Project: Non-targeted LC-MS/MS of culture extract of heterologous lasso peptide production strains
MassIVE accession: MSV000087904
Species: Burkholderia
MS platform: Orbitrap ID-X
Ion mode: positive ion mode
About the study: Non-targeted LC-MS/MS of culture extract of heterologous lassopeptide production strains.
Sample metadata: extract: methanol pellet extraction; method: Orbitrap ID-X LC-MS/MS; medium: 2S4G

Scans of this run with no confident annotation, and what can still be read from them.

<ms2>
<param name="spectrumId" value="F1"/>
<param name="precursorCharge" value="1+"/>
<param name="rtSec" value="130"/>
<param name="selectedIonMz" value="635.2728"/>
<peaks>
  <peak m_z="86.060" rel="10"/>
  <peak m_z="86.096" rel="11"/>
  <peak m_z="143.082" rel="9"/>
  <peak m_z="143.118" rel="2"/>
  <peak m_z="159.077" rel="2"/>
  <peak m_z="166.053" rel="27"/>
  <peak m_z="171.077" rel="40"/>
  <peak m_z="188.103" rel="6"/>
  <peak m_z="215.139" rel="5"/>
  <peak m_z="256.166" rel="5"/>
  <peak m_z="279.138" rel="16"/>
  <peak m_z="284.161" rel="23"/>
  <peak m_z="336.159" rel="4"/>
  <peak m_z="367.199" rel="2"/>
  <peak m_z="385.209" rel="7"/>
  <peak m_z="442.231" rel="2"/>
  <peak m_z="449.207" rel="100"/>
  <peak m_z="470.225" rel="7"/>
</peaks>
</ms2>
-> Tentative formulas, best first: C34H43N4O4S2+ (100% of fragment height). Low-mass fragments fit 171.077 C7H11N2O3+, 143.082 C6H11N2O2+, 86.096 C5H12N+, 86.060 C4H8NO+.

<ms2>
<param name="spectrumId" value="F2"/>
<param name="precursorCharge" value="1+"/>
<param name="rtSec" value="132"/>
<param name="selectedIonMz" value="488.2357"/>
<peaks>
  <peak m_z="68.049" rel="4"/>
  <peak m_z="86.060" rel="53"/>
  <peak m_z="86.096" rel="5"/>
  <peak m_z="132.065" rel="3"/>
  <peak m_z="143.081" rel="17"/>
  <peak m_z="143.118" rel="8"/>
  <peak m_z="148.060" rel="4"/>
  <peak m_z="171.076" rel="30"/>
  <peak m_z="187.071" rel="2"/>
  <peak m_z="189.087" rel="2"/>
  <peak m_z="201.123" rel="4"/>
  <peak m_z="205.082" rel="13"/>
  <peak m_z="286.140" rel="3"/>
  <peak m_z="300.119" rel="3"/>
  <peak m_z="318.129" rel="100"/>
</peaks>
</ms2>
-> [M+H]+ of C20H33N5O9; a weak lead is CC(C)CC(NC(=O)CN)C(=O)N1CC(O)CC1C(=O)NCC(=O)NC(CCC(=O)O)C(=O)O or something close to it. Class: Carboxylic acids and derivatives.
Chance of each structure for C20H33N5O9 [M+H]+: CC(C)CC(NC(=O)CN)C(=O)N1CC(O)CC1C(=O)NCC(=O)NC(CCC(=O)O)C(=O)O 41%; CCC(C)C(NC(=O)CN)C(=O)N1CC(O)CC1C(=O)NCC(=O)NC(CCC(=O)O)C(=O)O (in silico) 4%; other 55%
Fragment ions: 86.060 C4H8NO+; 86.096 C5H12N+; 143.081 C6H11N2O2+; 143.118 C7H15N2O+; 148.060 C5H10NO4+; 171.076 C7H11N2O3+; 205.082 C7H13N2O5+; 318.129 C12H20N3O7+

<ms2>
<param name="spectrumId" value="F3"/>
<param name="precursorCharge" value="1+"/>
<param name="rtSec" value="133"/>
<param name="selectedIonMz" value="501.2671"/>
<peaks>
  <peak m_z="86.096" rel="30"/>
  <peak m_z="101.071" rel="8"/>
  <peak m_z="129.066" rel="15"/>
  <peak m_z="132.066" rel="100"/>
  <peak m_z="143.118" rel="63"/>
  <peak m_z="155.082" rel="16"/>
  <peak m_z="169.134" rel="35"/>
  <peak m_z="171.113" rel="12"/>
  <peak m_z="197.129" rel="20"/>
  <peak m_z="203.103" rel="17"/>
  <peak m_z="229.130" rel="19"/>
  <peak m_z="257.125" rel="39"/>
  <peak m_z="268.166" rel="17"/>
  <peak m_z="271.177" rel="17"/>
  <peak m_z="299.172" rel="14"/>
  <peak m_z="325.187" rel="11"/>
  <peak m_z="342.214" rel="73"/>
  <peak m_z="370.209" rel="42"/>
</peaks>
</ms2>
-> C21H37N6O8+; most likely C21H36N6O8 as [M+H]+. No structure assigned.
Fragment ions: 86.096 C5H12N+; 101.071 C4H9N2O+; 129.066 C5H9N2O2+; 132.066 C5H10NO3+; 143.118 C7H15N2O+; 155.082 C7H11N2O2+; 169.134 C9H17N2O+; 171.113 C8H15N2O2+; 197.129 C10H17N2O2+; 203.103 C8H15N2O4+; 229.130 C9H17N4O3+; 257.125 C10H17N4O4+; 268.166 C13H22N3O3+; 271.177 C12H23N4O3+; 299.172 C13H23N4O4+; 325.187 C15H25N4O4+; 342.214 C15H28N5O4+; 370.209 C16H28N5O5+

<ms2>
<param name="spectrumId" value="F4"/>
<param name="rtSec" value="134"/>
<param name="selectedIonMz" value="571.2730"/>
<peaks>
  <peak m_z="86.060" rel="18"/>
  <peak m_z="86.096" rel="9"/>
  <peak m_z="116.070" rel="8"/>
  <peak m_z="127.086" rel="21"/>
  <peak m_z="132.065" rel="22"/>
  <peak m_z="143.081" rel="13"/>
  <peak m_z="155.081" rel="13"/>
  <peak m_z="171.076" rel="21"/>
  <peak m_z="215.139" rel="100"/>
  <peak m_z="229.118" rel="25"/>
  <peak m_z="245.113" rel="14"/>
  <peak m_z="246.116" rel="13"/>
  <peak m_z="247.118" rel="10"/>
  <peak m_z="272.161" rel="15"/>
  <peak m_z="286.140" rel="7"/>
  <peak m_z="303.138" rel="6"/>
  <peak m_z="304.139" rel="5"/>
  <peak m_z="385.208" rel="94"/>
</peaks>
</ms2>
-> Ion formula probably C24H39N6O10+. This scan alone may not settle the call.
Fragment ions: 86.060 C4H8NO+; 86.096 C5H12N+; 116.070 C5H10NO2+; 127.086 C6H11N2O+; 132.065 C5H10NO3+; 143.081 C6H11N2O2+; 155.081 C7H11N2O2+; 171.076 C7H11N2O3+; 215.139 C10H19N2O3+; 229.118 C10H17N2O4+; 245.113 C10H17N2O5+; 272.161 C12H22N3O4+; 286.140 C12H20N3O5+

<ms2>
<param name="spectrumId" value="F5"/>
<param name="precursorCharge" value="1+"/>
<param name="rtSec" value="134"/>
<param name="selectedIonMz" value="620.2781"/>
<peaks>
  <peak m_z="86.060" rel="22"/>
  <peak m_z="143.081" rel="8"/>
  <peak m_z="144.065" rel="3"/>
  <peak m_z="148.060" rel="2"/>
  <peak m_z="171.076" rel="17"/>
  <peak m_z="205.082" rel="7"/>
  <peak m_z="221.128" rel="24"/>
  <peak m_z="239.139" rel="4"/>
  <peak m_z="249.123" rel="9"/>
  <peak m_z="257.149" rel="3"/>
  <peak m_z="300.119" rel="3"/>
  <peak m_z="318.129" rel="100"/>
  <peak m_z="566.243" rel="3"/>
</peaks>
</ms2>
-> Tentative formulas, best first: C25H42N5O13+ (100% of fragment height). Low-mass fragments fit 171.076 C7H11N2O3+, 143.081 C6H11N2O2+, 86.060 C4H8NO+.

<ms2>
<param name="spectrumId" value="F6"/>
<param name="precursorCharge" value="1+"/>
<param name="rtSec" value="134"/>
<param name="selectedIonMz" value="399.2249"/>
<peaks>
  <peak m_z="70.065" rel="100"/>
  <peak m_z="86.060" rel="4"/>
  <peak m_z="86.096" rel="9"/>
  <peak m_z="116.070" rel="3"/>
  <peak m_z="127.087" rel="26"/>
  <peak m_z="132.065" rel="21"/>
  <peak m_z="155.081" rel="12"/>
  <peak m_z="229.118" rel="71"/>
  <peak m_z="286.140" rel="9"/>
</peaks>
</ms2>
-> Ion formula probably C18H31N4O6+.
Fragment ions: 70.065 C4H8N+; 86.060 C4H8NO+; 86.096 C5H12N+; 127.087 C6H11N2O+; 132.065 C5H10NO3+; 155.081 C7H11N2O2+; 229.118 C10H17N2O4+; 286.140 C12H20N3O5+

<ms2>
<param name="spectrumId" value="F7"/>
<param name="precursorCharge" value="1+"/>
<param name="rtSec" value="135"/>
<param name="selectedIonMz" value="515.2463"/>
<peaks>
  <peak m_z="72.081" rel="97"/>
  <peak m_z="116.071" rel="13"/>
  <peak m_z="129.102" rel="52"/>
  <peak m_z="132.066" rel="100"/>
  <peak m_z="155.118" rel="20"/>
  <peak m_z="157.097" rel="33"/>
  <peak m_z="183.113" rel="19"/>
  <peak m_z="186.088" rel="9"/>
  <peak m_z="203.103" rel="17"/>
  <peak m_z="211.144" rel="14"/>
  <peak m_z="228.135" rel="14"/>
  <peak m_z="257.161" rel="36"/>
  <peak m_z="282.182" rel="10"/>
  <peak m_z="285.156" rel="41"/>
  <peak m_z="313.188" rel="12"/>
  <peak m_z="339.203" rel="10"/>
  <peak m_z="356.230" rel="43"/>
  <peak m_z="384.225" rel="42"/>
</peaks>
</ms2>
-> Tentative formulas, best first: C20H39N2O13+ (94% of fragment height). Low-mass fragments fit 157.097 C7H13N2O2+, 155.118 C8H15N2O+, 132.066 C5H10NO3+, 129.102 C6H13N2O+, 116.071 C5H10NO2+, 72.081 C4H10N+.

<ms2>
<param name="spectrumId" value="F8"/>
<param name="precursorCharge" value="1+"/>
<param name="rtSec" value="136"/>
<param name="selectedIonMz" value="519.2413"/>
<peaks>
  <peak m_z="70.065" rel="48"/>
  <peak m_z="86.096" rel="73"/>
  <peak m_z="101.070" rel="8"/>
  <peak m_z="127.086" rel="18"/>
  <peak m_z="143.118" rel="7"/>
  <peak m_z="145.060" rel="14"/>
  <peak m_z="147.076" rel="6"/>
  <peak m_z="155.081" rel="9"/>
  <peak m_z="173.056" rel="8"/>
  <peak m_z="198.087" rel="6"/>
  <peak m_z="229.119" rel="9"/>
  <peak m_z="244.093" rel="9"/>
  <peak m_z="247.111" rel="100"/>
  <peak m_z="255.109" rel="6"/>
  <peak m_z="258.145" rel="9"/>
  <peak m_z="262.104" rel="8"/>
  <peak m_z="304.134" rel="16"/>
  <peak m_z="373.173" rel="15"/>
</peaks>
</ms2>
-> C20H35N6O10+; most likely C20H34N6O10 as [M+H]+. No structure assigned. This scan alone may not settle the call.
Fragment ions: 70.065 C4H8N+; 86.096 C5H12N+; 101.070 C4H9N2O+; 127.086 C6H11N2O+; 143.118 C7H15N2O+; 145.060 C5H9N2O3+; 147.076 C5H11N2O3+; 155.081 C7H11N2O2+; 173.056 C6H9N2O4+; 198.087 C8H12N3O3+; 229.119 C10H17N2O4+; 244.093 C9H14N3O5+; 255.109 C10H15N4O4+; 258.145 C11H20N3O4+; 262.104 C9H16N3O6+; 373.173 C15H25N4O7+

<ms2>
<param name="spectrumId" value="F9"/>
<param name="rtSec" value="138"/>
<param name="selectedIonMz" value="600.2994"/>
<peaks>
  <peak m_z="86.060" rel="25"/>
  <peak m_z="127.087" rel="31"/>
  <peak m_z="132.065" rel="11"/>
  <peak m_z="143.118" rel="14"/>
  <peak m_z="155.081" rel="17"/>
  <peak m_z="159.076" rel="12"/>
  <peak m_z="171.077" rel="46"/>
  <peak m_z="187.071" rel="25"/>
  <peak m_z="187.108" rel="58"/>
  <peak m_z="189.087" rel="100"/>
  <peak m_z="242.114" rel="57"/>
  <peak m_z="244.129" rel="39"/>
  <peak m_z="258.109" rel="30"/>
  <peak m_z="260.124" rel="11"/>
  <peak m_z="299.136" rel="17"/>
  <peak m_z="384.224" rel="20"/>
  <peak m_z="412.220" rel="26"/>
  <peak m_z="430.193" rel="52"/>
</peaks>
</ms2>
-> Ion formula probably C25H42N7O10+.
Fragment ions: 86.060 C4H8NO+; 127.087 C6H11N2O+; 132.065 C5H10NO3+; 143.118 C7H15N2O+; 155.081 C7H11N2O2+; 159.076 C6H11N2O3+; 171.077 C7H11N2O3+; 187.071 C7H11N2O4+; 187.108 C8H15N2O3+; 189.087 C7H13N2O4+; 242.114 C10H16N3O4+; 244.129 C10H18N3O4+; 258.109 C10H16N3O5+; 260.124 C10H18N3O5+; 299.136 C12H19N4O5+; 412.220 C18H30N5O6+; 430.193 C17H28N5O8+

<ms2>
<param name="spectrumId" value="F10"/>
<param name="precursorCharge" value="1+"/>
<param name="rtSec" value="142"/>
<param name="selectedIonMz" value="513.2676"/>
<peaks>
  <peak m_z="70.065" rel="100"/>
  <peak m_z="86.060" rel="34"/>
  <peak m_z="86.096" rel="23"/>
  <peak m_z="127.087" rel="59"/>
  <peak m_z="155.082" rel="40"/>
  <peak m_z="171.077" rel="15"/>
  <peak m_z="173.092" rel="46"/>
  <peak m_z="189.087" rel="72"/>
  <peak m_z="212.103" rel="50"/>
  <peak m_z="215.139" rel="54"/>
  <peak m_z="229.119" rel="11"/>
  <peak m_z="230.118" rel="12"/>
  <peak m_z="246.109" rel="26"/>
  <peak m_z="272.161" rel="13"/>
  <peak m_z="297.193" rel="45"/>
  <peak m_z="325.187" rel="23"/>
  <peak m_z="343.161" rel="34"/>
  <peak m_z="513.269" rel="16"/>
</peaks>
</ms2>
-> C22H37N6O8+; most likely C22H36N6O8 as [M+H]+. No structure assigned. This scan alone may not settle the call.
Chance of each structure for C22H36N6O8 [M+H]+: CC(C)C(NC(=O)C1CCCN1C(=O)CN)C(=O)NCC(=O)N1CCCC1C(=O)NC(CO)C(=O)O 9%; CC(NC(=O)C1CC(O)CN1C(=O)CNC(=O)C(NC(=O)C1CCCN1C(=O)CN)C(C)C)C(=O)O (in silico) 6%; other 85%
Fragment ions: 70.065 C4H8N+; 86.060 C4H8NO+; 86.096 C5H12N+; 127.087 C6H11N2O+; 155.082 C7H11N2O2+; 171.077 C7H11N2O3+; 173.092 C7H13N2O3+; 189.087 C7H13N2O4+; 212.103 C9H14N3O3+; 215.139 C10H19N2O3+; 230.118 C14H16NO2+; 246.109 C9H16N3O5+; 272.161 C12H22N3O4+; 297.193 C14H25N4O3+; 325.187 C15H25N4O4+; 343.161 C14H23N4O6+; 513.269 precursor

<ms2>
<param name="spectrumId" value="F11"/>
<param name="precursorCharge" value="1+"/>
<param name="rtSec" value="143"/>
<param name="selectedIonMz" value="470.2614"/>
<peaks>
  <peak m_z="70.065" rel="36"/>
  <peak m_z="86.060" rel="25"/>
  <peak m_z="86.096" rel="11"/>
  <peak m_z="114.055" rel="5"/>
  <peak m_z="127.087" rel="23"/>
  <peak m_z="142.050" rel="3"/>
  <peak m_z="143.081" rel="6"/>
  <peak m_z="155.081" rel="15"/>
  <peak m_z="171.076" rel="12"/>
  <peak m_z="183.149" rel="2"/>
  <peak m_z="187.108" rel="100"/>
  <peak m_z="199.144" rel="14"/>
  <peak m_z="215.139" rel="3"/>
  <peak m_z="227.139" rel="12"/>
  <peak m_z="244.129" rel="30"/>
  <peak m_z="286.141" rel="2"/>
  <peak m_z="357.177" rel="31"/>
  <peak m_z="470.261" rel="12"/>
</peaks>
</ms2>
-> C21H36N5O7+; most likely C21H35N5O7 as [M+H]+. No structure assigned.
Fragment ions: 70.065 C4H8N+; 86.060 C4H8NO+; 86.096 C5H12N+; 114.055 C5H8NO2+; 127.087 C6H11N2O+; 143.081 C6H11N2O2+; 155.081 C7H11N2O2+; 171.076 C7H11N2O3+; 187.108 C8H15N2O3+; 199.144 C10H19N2O2+; 227.139 C11H19N2O3+; 244.129 C10H18N3O4+; 357.177 C15H25N4O6+; 470.261 precursor

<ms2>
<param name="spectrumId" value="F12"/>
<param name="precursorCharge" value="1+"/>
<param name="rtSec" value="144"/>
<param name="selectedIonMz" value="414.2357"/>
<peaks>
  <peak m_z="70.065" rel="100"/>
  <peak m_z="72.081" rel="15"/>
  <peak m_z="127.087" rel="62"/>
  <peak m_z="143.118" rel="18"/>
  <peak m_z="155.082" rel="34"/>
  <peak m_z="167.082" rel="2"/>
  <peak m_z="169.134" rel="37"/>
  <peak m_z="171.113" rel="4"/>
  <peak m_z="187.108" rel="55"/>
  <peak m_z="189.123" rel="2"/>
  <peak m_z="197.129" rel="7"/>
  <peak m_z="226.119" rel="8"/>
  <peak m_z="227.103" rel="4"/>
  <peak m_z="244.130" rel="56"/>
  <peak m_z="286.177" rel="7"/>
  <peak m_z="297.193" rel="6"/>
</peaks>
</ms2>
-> [M+H]+ of C18H31N5O6; a weak lead is CC(N)C(=O)NC(C(=O)NCC(=O)N1CCCC1C(=O)NC(C)C(=O)O)C(C)C or something close to it.
Chance of each structure for C18H31N5O6 [M+H]+: CC(N)C(=O)NC(C(=O)NCC(=O)N1CCCC1C(=O)NC(C)C(=O)O)C(C)C 39%; CC(NC(=O)C1CCCN1C(=O)CNC(=O)C(C)NC(=O)C(N)C(C)C)C(=O)O (in silico) 3%; other 58%
Fragment ions: 70.065 C4H8N+; 72.081 C4H10N+; 127.087 C6H11N2O+; 143.118 C7H15N2O+; 155.082 C7H11N2O2+; 169.134 C9H17N2O+; 171.113 C8H15N2O2+; 187.108 C8H15N2O3+; 197.129 C10H17N2O2+; 226.119 C10H16N3O3+; 244.130 C10H18N3O4+; 286.177 C13H24N3O4+; 297.193 C14H25N4O3+

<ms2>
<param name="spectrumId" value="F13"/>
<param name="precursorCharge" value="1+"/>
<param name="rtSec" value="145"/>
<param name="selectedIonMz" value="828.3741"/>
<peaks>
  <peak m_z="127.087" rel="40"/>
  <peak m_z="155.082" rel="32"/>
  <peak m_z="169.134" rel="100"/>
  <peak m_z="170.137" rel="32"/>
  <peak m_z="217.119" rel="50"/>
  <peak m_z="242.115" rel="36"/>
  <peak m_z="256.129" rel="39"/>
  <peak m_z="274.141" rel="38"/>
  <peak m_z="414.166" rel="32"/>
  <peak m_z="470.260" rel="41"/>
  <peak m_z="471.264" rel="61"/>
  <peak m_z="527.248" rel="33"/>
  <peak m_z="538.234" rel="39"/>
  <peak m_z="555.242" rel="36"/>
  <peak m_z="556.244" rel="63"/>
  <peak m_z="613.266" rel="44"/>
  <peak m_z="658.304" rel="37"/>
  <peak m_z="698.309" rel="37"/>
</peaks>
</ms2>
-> Low-mass fragments fit 169.134 C9H17N2O+, 155.082 C7H11N2O2+, 127.087 C6H11N2O+.

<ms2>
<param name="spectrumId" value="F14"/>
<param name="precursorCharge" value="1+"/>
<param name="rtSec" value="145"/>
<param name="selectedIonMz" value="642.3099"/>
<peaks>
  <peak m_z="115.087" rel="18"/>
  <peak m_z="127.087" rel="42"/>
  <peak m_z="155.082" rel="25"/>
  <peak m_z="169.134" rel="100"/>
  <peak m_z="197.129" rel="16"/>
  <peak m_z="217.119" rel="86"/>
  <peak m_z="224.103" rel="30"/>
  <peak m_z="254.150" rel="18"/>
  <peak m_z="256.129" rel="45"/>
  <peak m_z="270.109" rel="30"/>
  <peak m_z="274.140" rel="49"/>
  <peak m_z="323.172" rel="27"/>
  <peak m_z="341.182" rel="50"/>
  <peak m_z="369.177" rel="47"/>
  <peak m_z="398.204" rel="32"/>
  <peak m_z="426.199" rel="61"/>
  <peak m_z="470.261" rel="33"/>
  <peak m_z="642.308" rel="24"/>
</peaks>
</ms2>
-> C27H44N7O11+; most likely C27H43N7O11 as [M+H]+. No structure assigned.
Fragment ions: 115.087 C5H11N2O+; 127.087 C6H11N2O+; 155.082 C7H11N2O2+; 169.134 C9H17N2O+; 197.129 C10H17N2O2+; 217.119 C9H17N2O4+; 224.103 C10H14N3O3+; 254.150 C12H20N3O3+; 256.129 C11H18N3O4+; 323.172 C15H23N4O4+; 341.182 C15H25N4O5+; 369.177 C16H25N4O6+; 398.204 C17H28N5O6+; 426.199 C18H28N5O7+; 642.308 precursor

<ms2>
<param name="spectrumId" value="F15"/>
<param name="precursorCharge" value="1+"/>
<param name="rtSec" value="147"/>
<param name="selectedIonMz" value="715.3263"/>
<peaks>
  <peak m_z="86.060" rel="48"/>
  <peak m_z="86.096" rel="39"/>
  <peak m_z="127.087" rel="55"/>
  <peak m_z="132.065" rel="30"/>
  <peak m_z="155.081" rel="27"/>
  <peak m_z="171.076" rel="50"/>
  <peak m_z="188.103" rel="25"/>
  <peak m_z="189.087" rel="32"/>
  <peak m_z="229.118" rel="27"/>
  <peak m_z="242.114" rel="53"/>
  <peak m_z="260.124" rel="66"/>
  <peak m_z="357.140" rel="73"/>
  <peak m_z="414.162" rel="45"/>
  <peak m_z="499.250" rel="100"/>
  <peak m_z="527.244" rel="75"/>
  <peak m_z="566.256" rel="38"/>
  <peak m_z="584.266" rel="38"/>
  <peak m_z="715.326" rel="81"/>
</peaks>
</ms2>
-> Low-mass fragments fit 171.076 C7H11N2O3+, 155.081 C7H11N2O2+, 132.065 C5H10NO3+, 127.087 C6H11N2O+, 86.096 C5H12N+, 86.060 C4H8NO+. Commonly read as 86.096 (leucine or isoleucine immonium), though other structures fit.

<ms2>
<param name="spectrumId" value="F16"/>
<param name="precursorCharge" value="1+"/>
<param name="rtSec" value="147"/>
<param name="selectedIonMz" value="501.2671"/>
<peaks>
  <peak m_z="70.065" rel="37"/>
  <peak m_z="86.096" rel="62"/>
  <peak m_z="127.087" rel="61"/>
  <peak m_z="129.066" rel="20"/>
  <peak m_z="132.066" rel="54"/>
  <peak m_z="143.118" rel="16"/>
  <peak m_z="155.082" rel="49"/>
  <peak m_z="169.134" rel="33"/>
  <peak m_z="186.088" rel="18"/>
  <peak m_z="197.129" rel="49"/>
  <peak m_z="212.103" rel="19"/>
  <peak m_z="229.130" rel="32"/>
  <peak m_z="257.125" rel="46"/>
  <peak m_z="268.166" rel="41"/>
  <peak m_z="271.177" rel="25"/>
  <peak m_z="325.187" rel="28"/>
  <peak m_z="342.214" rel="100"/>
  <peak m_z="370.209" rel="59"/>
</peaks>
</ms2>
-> C21H37N6O8+; most likely C21H36N6O8 as [M+H]+. No structure assigned.
Fragment ions: 70.065 C4H8N+; 86.096 C5H12N+; 127.087 C6H11N2O+; 129.066 C5H9N2O2+; 132.066 C5H10NO3+; 143.118 C7H15N2O+; 155.082 C7H11N2O2+; 169.134 C9H17N2O+; 186.088 C7H12N3O3+; 197.129 C10H17N2O2+; 212.103 C9H14N3O3+; 229.130 C9H17N4O3+; 257.125 C10H17N4O4+; 268.166 C13H22N3O3+; 271.177 C12H23N4O3+; 325.187 C15H25N4O4+; 342.214 C15H28N5O4+; 370.209 C16H28N5O5+

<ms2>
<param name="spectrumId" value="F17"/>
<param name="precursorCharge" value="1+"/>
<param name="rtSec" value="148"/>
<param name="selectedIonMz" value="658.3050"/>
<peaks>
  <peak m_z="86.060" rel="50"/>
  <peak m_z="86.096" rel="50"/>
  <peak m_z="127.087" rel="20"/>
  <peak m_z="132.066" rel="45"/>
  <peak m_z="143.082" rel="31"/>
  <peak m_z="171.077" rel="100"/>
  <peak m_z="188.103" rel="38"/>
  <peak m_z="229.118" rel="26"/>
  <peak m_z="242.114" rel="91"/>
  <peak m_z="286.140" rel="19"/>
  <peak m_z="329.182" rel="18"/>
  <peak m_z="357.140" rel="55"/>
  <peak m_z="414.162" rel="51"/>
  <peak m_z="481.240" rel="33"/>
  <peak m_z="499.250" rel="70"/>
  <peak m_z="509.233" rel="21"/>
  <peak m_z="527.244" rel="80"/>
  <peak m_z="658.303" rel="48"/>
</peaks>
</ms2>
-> C27H44N7O12+; most likely C27H43N7O12 as [M+H]+. No structure assigned.
Fragment ions: 86.060 C4H8NO+; 86.096 C5H12N+; 127.087 C6H11N2O+; 132.066 C5H10NO3+; 143.082 C6H11N2O2+; 171.077 C7H11N2O3+; 188.103 C7H14N3O3+; 229.118 C10H17N2O4+; 242.114 C10H16N3O4+; 329.182 C14H25N4O5+; 509.233 C21H37N2O12+; 658.303 precursor

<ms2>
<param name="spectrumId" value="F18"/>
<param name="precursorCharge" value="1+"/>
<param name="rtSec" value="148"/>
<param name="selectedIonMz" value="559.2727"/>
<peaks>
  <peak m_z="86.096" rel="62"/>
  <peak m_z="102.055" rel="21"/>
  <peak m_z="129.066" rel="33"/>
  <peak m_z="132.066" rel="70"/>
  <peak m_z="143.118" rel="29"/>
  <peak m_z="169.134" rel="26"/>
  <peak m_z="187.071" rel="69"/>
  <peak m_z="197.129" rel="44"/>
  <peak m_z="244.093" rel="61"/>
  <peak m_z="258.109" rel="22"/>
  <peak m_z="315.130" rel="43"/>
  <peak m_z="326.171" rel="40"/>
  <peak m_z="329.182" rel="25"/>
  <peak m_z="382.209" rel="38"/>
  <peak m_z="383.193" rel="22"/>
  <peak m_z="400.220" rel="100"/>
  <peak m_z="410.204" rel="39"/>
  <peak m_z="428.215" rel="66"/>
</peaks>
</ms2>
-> C23H39N6O10+; most likely C23H38N6O10 as [M+H]+. No structure assigned. This scan alone may not settle the call.
Fragment ions: 86.096 C5H12N+; 102.055 C4H8NO2+; 129.066 C5H9N2O2+; 132.066 C5H10NO3+; 143.118 C7H15N2O+; 169.134 C9H17N2O+; 187.071 C7H11N2O4+; 197.129 C10H17N2O2+; 244.093 C9H14N3O5+; 258.109 C10H16N3O5+; 315.130 C12H19N4O6+; 326.171 C15H24N3O5+; 329.182 C14H25N4O5+; 382.209 C17H28N5O5+; 400.220 C17H30N5O6+; 410.204 C18H28N5O6+; 428.215 C18H30N5O7+

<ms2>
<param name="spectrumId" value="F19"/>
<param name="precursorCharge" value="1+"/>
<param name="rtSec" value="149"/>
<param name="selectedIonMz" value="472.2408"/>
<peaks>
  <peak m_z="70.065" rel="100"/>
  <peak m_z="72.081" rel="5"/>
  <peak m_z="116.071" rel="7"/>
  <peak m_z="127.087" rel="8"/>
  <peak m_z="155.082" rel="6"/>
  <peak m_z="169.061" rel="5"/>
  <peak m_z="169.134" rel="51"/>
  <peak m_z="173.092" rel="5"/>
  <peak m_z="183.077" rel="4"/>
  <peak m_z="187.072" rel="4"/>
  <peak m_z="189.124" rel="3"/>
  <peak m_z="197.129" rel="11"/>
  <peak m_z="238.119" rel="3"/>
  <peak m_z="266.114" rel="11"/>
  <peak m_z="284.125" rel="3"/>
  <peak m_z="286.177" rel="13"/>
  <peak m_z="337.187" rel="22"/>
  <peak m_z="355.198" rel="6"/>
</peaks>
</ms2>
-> C20H34N5O8+; most likely C20H33N5O8 as [M+H]+. No structure assigned.
Chance of each structure for C20H33N5O8 [M+H]+: CC(NC(=O)C(NC(=O)C1CCCN1C(=O)C(C)NC(=O)C(N)CC(=O)O)C(C)C)C(=O)O (in silico) 5%; CC(=O)NC(CO)C(=O)N1CCCC1C(=O)NC(C(=O)NC(CCC(N)=O)C(=O)O)C(C)C 4%; CC(N)C(=O)NC(CC(=O)O)C(=O)N1CCCC1C(=O)NC(C(=O)NC(C)C(=O)O)C(C)C (in silico) 3%; other 88%
Fragment ions: 70.065 C4H8N+; 72.081 C4H10N+; 116.071 C5H10NO2+; 127.087 C6H11N2O+; 155.082 C7H11N2O2+; 169.061 C7H9N2O3+; 169.134 C9H17N2O+; 173.092 C7H13N2O3+; 197.129 C10H17N2O2+; 266.114 C12H16N3O4+; 286.177 C13H24N3O4+; 337.187 C16H25N4O4+; 355.198 C16H27N4O5+

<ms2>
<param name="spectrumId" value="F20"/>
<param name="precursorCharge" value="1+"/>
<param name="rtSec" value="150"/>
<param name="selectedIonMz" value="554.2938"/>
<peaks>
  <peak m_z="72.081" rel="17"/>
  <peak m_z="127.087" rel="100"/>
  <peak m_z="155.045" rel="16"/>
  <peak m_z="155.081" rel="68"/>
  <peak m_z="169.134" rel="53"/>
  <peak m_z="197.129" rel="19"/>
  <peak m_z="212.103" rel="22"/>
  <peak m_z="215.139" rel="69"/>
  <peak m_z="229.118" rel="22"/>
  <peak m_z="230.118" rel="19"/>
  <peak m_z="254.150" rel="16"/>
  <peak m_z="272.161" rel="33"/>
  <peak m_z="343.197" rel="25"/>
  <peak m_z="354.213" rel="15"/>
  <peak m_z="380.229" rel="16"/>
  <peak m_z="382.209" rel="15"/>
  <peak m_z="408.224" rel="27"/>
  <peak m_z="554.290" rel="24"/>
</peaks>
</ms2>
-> Ion formula probably C24H40N7O8+.
Chance of each structure for C24H39N7O8 [M+H]+: CC(C)CC1NC(=O)CNC(=O)C(CCC(N)=O)NC(=O)CNC(=O)C2CCCN2C(=O)C(C(C)O)NC1=O (in silico) 5%; CC(NC(=O)CNC(=O)C1CCCN1C(=O)C1CCCN1C(=O)CNC(=O)CNC(=O)C(N)C(C)C)C(=O)O 4%; CC(C)CC(NC(=O)CNC(=O)C(N)CC(N)=O)C(=O)N1CCCC1C(=O)NCC(=O)N1CCCC1C(=O)O 4%; other 87%
Fragment ions: 72.081 C4H10N+; 127.087 C6H11N2O+; 155.045 C6H7N2O3+; 155.081 C7H11N2O2+; 169.134 C9H17N2O+; 197.129 C10H17N2O2+; 212.103 C9H14N3O3+; 215.139 C10H19N2O3+; 229.118 C10H17N2O4+; 230.118 C14H16NO2+; 254.150 C12H20N3O3+; 272.161 C12H22N3O4+; 343.197 C15H27N4O5+; 382.209 C17H28N5O5+; 408.224 C19H30N5O5+; 554.290 precursor

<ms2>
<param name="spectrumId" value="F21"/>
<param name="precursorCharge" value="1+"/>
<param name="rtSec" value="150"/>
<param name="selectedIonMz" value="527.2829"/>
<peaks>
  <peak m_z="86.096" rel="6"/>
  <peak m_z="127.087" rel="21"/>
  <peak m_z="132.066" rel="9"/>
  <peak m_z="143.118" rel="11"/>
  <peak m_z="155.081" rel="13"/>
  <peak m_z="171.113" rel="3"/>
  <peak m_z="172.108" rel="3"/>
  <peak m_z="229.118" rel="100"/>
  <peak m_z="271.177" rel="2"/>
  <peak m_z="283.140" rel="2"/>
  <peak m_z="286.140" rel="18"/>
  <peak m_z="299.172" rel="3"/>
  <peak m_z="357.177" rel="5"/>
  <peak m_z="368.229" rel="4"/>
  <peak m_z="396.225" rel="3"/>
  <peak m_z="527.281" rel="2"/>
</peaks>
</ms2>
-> [M+H]+ of C23H38N6O8; a weak lead is CC(C)CC(NC(=O)CN)C(=O)NC(C)C(=O)NCC(=O)N1CCCC1C(=O)N1C(O)CCC1C(=O)O or something close to it.
Chance of each structure for C23H38N6O8 [M+H]+: CC(C)CC(NC(=O)CN)C(=O)NC(C)C(=O)NCC(=O)N1CCCC1C(=O)N1C(O)CCC1C(=O)O 9%; CC(C)CC(NC(=O)CN)C(=O)NC(C)C(=O)NCC(=O)N1CCCC1C(=O)N1CC(O)CC1C(=O)O (in silico) 5%; other 86%
Fragment ions: 86.096 C5H12N+; 127.087 C6H11N2O+; 132.066 C5H10NO3+; 143.118 C7H15N2O+; 155.081 C7H11N2O2+; 229.118 C10H17N2O4+; 286.140 C12H20N3O5+; 357.177 C15H25N4O6+; 527.281 precursor

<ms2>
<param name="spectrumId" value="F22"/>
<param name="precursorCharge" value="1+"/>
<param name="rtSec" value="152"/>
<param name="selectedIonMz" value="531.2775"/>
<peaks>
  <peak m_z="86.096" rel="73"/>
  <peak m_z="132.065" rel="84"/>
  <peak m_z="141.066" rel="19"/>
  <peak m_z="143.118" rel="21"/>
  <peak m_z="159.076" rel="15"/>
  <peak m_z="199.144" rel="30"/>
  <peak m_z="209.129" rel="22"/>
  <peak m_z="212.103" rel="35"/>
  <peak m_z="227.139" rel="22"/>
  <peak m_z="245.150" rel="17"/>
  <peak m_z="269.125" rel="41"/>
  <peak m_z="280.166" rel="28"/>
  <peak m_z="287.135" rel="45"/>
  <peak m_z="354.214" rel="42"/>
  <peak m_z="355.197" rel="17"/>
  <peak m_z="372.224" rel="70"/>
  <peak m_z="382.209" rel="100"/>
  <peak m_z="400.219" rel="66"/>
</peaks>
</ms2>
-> C22H39N6O9+; most likely C22H38N6O9 as [M+H]+. No structure assigned. Class: Carboxylic acids and derivatives. This scan alone may not settle the call.
Fragment ions: 86.096 C5H12N+; 132.065 C5H10NO3+; 141.066 C6H9N2O2+; 143.118 C7H15N2O+; 159.076 C6H11N2O3+; 199.144 C10H19N2O2+; 209.129 C11H17N2O2+; 212.103 C9H14N3O3+; 227.139 C11H19N2O3+; 245.150 C11H21N2O4+; 269.125 C11H17N4O4+; 280.166 C14H22N3O3+; 287.135 C11H19N4O5+; 400.219 C17H30N5O6+

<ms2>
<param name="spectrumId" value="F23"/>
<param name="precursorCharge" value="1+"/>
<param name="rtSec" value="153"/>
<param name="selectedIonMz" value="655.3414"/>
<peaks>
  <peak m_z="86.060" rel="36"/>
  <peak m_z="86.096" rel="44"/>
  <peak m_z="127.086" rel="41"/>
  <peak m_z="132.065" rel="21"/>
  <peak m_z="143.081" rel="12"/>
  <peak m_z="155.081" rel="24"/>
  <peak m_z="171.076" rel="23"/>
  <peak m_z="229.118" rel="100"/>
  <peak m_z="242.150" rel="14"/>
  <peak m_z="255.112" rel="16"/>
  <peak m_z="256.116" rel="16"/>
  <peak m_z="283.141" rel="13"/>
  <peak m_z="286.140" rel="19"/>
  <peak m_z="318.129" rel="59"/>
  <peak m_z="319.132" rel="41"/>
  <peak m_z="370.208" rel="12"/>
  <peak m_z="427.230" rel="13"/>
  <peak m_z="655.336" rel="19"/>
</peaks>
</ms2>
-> Ion formula probably C28H47N8O10+. This scan alone may not settle the call.
Fragment ions: 86.060 C4H8NO+; 86.096 C5H12N+; 127.086 C6H11N2O+; 132.065 C5H10NO3+; 143.081 C6H11N2O2+; 155.081 C7H11N2O2+; 171.076 C7H11N2O3+; 229.118 C10H17N2O4+; 242.150 C11H20N3O3+; 255.112 C15H15N2O2+; 256.116 C8H14N7O3+; 318.129 C12H20N3O7+; 655.336 precursor

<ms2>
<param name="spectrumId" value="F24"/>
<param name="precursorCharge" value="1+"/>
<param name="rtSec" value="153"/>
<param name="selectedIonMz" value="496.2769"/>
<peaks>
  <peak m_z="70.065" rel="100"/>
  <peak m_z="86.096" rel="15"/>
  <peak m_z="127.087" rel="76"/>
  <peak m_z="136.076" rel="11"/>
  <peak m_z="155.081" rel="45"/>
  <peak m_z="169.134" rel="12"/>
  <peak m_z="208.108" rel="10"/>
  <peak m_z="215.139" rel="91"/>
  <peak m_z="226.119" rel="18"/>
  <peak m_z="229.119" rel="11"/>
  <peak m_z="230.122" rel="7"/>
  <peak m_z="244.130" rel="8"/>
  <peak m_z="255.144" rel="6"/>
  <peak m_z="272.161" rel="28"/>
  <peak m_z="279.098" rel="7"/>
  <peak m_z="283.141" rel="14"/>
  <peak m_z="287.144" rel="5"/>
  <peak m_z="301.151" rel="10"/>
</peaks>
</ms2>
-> Tentative formulas, best first: C23H38N5O7+ (97% of fragment height). Low-mass fragments fit 169.134 C9H17N2O+, 155.081 C7H11N2O2+, 136.076 C8H10NO+, 127.087 C6H11N2O+, 86.096 C5H12N+, 70.065 C4H8N+. Commonly read as 86.096 (leucine or isoleucine immonium), 70.065 (proline immonium), though other structures fit.

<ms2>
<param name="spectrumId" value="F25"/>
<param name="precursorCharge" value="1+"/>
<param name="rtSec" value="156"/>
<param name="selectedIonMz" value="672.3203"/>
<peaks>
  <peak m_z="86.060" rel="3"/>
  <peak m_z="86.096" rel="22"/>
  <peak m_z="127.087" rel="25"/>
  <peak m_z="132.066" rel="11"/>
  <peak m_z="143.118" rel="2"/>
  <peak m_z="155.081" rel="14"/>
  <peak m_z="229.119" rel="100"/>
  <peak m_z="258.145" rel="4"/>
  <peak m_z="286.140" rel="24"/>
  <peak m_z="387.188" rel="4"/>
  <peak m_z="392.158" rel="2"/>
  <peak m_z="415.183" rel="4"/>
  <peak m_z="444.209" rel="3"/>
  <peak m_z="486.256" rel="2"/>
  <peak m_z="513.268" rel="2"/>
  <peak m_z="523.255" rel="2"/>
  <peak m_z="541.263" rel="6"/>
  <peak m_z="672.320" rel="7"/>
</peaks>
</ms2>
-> Low-mass fragments fit 155.081 C7H11N2O2+, 132.066 C5H10NO3+, 127.087 C6H11N2O+, 86.096 C5H12N+. Commonly read as 86.096 (leucine or isoleucine immonium), though other structures fit.
